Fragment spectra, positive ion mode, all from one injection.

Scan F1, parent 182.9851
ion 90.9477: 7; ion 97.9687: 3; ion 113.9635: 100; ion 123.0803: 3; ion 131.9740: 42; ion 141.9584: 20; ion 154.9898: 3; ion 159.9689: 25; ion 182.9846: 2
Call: Likely inorganic or metal-containing ion. Estimated probability 0.80. It comes off at 2.4 min.

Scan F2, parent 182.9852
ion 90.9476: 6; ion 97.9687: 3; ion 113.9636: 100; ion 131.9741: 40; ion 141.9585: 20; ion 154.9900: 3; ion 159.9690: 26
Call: Likely inorganic or metal-containing ion. Estimated probability 0.80. It comes off at 2.0 min.

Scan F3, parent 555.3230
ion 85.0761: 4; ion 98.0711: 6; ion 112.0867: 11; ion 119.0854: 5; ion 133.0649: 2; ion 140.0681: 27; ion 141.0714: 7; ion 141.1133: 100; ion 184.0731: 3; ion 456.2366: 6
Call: Low-mass fragments fit 141.1133 C6H13N4+, 119.0854 C9H11+, 112.0867 C5H10N3+, 98.0711 C4H8N3+. It comes off at 4.5 min.

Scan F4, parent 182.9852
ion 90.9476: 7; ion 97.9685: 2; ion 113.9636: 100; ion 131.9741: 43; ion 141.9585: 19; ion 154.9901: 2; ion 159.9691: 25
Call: Likely inorganic or metal-containing ion. Estimated probability 0.80. It comes off at 0.9 min.

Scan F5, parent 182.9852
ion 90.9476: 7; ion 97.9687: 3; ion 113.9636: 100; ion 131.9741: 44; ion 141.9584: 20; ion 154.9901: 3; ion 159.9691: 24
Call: Likely inorganic or metal-containing ion. Estimated probability 0.80. It comes off at 1.3 min.

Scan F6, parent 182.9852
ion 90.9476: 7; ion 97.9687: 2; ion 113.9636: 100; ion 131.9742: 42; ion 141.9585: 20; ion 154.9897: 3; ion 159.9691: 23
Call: Likely inorganic or metal-containing ion. Estimated probability 0.80. It comes off at 1.0 min.

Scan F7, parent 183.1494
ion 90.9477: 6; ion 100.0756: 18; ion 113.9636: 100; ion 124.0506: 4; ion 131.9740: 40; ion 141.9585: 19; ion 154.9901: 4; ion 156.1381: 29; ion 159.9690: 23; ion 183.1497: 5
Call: Best ion formula, uncertain: C10H19N2O+. The call may need more than this one scan. Some main peaks are unassigned, so the spectrum may be mixed. It comes off at 3.3 min.

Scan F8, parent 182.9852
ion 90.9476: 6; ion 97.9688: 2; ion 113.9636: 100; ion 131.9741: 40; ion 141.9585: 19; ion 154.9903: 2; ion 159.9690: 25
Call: Likely inorganic or metal-containing ion. Estimated probability 0.80. It comes off at 1.8 min.

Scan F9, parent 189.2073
ion 86.0964: 21 C5H12N+ loss of C4H13N3; ion 88.9524: 2; ion 98.0964: 59 C6H12N+ loss of C3H13N3; ion 115.1229: 100 C6H15N2+ loss of C3H10N2; ion 132.1017: 16; ion 132.1494: 2; ion 143.1180: 11; ion 160.0755: 12; ion 172.1811: 7 C9H22N3+ loss of NH3; ion 189.2071: 83 precursor
Call: [M+H]+ of C9H24N4, probably NCCCNCCCNCCCN. Likely class: Organonitrogen compounds. Estimated probability 0.78. It comes off at 0.7 min.
Chance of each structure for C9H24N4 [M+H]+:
NCCCNCCCNCCCN: 78%
none of these: 22%

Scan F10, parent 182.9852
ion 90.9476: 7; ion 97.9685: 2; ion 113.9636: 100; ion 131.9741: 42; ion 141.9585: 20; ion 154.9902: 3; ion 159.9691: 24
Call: Likely inorganic or metal-containing ion. Estimated probability 0.80. It comes off at 1.5 min.

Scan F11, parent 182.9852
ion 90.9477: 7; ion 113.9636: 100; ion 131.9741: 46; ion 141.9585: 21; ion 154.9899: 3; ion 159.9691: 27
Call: Likely inorganic or metal-containing ion. Estimated probability 0.80. It comes off at 0.9 min.

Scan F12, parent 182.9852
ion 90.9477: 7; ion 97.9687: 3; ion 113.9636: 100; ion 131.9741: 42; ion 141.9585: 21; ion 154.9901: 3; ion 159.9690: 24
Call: Likely inorganic or metal-containing ion. Estimated probability 0.80. It comes off at 1.1 min.

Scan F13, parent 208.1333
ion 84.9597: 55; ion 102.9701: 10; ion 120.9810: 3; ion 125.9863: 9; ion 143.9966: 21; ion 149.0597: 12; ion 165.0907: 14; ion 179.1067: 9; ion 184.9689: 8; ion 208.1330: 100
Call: Ion formula C12H18NO2+; adduct and structure open. It comes off at 1.7 min.

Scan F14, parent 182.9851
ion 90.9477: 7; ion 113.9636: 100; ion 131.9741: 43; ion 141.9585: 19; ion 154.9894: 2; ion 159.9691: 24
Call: Likely inorganic or metal-containing ion. Estimated probability 0.80. It comes off at 2.2 min.

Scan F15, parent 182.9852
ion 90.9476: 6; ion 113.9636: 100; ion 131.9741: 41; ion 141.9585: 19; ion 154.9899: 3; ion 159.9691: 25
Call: Likely inorganic or metal-containing ion. Estimated probability 0.80. It comes off at 1.6 min.

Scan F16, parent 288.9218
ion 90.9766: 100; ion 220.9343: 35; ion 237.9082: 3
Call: Likely inorganic or metal-containing ion. Estimated probability 0.80. It comes off at 2.1 min.

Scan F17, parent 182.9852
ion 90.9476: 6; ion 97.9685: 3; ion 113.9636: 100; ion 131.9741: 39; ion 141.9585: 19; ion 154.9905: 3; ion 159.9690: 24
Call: Likely inorganic or metal-containing ion. Estimated probability 0.80. It comes off at 1.5 min.

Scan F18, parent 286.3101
ion 83.0854: 3 C6H11+; ion 85.1013: 12 C6H13+; ion 255.1591: 3; ion 268.2991: 6 C18H38N+ loss of H2O; ion 286.3098: 100 precursor
Call: Ion C18H40NO+, likely [M+H]+ of C18H39NO; structure open. Estimated probability 0.78. It comes off at 4.7 min.

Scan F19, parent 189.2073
ion 86.0963: 5 C5H12N+ loss of C4H13N3; ion 88.9524: 4; ion 98.0963: 59 C6H12N+ loss of C3H13N3; ion 115.1229: 100 C6H15N2+ loss of C3H10N2; ion 132.1016: 3; ion 132.1496: 2; ion 143.1179: 3; ion 160.0754: 10; ion 172.1807: 8 C9H22N3+ loss of NH3; ion 189.2071: 97 precursor
Call: [M+H]+ of C9H24N4, probably NCCCNCCCNCCCN. Likely class: Organonitrogen compounds. Estimated probability 0.78. It comes off at 0.8 min.
Chance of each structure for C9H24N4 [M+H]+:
NCCCNCCCNCCCN: 78%
none of these: 22%

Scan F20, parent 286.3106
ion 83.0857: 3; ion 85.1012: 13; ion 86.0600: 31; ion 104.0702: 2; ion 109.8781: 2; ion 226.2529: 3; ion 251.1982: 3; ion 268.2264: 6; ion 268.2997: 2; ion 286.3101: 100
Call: Ion formula C18H40NO+; adduct and structure open. It comes off at 4.8 min.

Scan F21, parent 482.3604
ion 86.0964: 11 C5H12N+; ion 104.1068: 100 C5H14NO+; ion 124.9997: 6 C2H6O4P+; ion 184.0731: 16 C5H15NO4P+; ion 482.3599: 20 precursor
Call: Likely the lipid LPC O-16:0 (C24H52NO6P, [M+H]+). Estimated probability 0.84. It comes off at 5.0 min.

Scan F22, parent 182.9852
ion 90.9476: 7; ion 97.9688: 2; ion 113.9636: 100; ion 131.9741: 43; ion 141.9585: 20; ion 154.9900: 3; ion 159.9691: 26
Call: Likely inorganic or metal-containing ion. Estimated probability 0.80. It comes off at 0.8 min.

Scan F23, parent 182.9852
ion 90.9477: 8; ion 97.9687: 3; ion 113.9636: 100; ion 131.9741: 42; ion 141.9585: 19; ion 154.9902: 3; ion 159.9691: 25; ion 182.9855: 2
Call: Likely inorganic or metal-containing ion. Estimated probability 0.80. It comes off at 1.9 min.

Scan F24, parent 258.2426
ion 100.1120: 25 C6H14N+ loss of C9H18O2; ion 118.0859: 5 C5H12NO2+ loss of C10H20; ion 142.1589: 100 C9H20N+ loss of C6H12O2; ion 202.1799: 7 C11H24NO2+ loss of C4H8; ion 258.2426: 86 precursor
Call: Ion C15H32NO2+, likely [M+H]+ of C15H31NO2; structure open. Likely class: Carboxylic acids and derivatives. Estimated probability 0.90. It comes off at 3.5 min.

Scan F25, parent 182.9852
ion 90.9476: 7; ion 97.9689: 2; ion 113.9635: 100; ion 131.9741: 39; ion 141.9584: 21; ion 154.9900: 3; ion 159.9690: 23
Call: Likely inorganic or metal-containing ion. Estimated probability 0.80. It comes off at 1.2 min.

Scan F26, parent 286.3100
ion 85.1012: 18 C6H13+; ion 120.8717: 4; ion 135.1159: 4; ion 233.1912: 4; ion 268.2636: 10; ion 268.3002: 5 C18H38N+ loss of H2O; ion 286.3099: 100 precursor
Call: Ion C18H40NO+, likely [M+H]+ of C18H39NO; structure open. This scan alone may not settle the call. Estimated probability 0.81. It comes off at 4.4 min.
Chance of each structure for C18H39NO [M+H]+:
2-(ethylamino)hexadecan-1-ol, CCCCCCCCCCCCCCC(CO)NCC: 25%
none of these: 75%

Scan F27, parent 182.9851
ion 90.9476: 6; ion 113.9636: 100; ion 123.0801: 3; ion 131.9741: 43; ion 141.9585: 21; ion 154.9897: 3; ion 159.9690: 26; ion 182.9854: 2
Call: Likely inorganic or metal-containing ion. Estimated probability 0.80. It comes off at 2.3 min.

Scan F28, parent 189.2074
ion 88.9525: 5; ion 98.0964: 58 C6H12N+ loss of C3H13N3; ion 115.1229: 100 C6H15N2+ loss of C3H10N2; ion 132.1495: 2; ion 160.0763: 7; ion 172.1807: 7 C9H22N3+ loss of NH3; ion 189.2072: 87 precursor
Call: [M+H]+ of C9H24N4, probably NCCCNCCCNCCCN. Estimated probability 0.78. It comes off at 0.9 min.
Chance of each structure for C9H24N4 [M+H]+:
NCCCNCCCNCCCN: 78%
none of these: 22%

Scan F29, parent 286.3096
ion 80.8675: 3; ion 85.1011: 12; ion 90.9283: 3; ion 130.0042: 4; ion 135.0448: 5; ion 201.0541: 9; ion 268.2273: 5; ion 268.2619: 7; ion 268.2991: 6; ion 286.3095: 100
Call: Ion C18H40NO+, likely [M+H]+ of C18H39NO; structure open. It comes off at 4.3 min.

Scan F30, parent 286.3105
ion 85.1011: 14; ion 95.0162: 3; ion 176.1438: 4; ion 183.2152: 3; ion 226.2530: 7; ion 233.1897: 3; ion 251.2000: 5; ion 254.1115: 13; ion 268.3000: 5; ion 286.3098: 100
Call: Ion formula C18H40NO+; adduct and structure open. It comes off at 4.6 min.

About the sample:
Source: Tunicata
Acquired on: 6545 Q-TOF LC/MS
Preparation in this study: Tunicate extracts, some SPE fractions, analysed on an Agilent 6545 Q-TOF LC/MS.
Material: tunicate
Method: Agilent 6545 Q-TOF LC/MS
Title: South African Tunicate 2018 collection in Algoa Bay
